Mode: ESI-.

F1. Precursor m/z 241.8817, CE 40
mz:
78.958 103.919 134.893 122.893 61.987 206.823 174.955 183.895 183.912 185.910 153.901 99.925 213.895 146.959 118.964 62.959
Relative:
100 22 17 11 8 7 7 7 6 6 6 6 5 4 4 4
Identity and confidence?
Reads as inorganic or metal-containing ion. The spectrum may be mixed. It comes off at 1.4 min.

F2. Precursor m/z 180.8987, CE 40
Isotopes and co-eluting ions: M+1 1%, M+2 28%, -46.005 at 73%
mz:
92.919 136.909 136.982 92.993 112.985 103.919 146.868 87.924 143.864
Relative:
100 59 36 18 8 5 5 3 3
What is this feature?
Reads as inorganic or metal-containing ion. It comes off at 1.4 min.

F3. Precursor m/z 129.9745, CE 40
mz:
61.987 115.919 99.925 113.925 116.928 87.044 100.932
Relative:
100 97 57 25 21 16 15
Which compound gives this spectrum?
Reads as inorganic or metal-containing ion. The spectrum may be mixed. It comes off at 1.4 min.

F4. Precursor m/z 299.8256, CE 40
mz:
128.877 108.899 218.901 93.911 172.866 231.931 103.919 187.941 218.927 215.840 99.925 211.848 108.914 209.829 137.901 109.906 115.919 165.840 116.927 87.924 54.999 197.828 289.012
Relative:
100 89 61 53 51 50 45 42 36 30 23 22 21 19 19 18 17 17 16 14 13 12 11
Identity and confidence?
Reads as inorganic or metal-containing ion. The spectrum may be mixed. It comes off at 1.4 min.

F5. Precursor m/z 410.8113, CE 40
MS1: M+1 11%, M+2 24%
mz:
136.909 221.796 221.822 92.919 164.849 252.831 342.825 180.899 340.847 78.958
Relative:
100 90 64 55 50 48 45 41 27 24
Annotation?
Reads as inorganic or metal-containing ion. It comes off at 1.4 min.

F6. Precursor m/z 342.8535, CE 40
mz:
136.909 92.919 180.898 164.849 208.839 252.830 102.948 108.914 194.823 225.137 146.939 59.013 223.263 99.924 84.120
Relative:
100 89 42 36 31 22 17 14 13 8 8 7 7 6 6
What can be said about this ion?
Reads as inorganic or metal-containing ion. The spectrum may be mixed. It comes off at 1.4 min.

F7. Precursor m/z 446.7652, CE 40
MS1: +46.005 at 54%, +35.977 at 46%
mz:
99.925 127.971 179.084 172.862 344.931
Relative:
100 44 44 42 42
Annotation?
Reads as inorganic or metal-containing ion. It comes off at 1.4 min.

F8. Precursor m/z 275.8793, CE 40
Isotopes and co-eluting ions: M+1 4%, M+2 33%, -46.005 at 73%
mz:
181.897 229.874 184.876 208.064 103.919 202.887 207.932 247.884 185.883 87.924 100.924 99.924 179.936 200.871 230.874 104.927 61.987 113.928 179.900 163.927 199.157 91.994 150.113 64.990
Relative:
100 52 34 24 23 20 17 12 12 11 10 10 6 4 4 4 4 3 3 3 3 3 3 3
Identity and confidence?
Reads as inorganic or metal-containing ion. It comes off at 1.4 min.

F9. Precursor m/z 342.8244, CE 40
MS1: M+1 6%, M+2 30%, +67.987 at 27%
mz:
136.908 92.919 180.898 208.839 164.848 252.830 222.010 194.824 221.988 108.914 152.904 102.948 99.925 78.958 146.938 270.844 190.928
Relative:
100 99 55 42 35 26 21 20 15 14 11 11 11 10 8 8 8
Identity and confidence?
Reads as inorganic or metal-containing ion. It comes off at 1.4 min.

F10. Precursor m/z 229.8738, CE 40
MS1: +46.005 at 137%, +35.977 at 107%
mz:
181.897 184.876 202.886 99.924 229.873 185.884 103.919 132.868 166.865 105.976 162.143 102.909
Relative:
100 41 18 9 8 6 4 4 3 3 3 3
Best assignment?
Reads as inorganic or metal-containing ion. It comes off at 1.4 min.

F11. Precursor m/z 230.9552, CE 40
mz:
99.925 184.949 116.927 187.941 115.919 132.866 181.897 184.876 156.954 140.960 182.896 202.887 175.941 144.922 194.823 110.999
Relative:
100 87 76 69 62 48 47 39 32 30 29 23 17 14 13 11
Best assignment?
Reads as inorganic or metal-containing ion. The spectrum may be mixed. It comes off at 1.4 min.

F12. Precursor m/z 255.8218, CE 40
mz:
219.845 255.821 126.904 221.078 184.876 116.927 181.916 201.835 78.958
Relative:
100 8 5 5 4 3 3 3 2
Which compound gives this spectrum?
Reads as inorganic or metal-containing ion. It comes off at 1.5 min.

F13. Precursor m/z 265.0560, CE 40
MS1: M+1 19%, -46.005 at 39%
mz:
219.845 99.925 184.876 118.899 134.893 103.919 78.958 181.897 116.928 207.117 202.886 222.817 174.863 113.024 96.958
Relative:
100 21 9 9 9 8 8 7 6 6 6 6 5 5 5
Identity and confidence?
Reads as inorganic or metal-containing ion. It comes off at 1.5 min.

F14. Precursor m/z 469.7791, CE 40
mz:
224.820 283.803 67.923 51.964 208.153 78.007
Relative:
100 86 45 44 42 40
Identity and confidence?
Reads as inorganic or metal-containing ion. It comes off at 1.5 min.

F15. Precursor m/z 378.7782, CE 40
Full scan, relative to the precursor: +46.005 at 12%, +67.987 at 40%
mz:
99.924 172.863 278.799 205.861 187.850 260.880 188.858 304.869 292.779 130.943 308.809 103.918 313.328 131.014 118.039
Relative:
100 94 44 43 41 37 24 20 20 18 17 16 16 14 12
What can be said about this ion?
Reads as inorganic or metal-containing ion. It comes off at 1.5 min.

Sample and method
Organism or sample type: Edwardsiella tarda
Instrument: Agilent 6470A
Preparation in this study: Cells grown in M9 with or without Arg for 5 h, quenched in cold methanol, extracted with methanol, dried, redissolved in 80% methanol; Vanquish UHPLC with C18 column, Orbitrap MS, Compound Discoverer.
Time: 5 h
Treatment: exogenous L-arginine
Medium: M9 minimal medium
Strain: ATCC 15947
Material: Bacterial cells
Study: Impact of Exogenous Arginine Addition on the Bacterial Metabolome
